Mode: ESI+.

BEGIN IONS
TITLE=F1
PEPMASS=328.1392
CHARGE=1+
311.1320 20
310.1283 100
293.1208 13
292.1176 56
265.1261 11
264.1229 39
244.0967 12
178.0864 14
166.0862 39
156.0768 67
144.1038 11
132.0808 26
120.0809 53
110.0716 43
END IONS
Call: Ion C15H22NO7+, likely [M+H]+ of C15H21NO7; structure open. It comes off at 34 s.
Assigned peaks: m/z 120.0809 C8H10N+; m/z 132.0808 C9H10N+; m/z 166.0862 C9H12NO2+; m/z 178.0864 C10H12NO2+; m/z 244.0967 C14H14NO3+; m/z 264.1229 C14H18NO4+; m/z 292.1176 C15H18NO5+; m/z 310.1283 C15H20NO6+

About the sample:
Source: Homo sapiens
Mass spectrometer: Q Exactive
Preparation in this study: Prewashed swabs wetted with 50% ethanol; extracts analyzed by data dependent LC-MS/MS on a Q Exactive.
Material: skin and surface swab
Extract: 50% ethanol swab
Title: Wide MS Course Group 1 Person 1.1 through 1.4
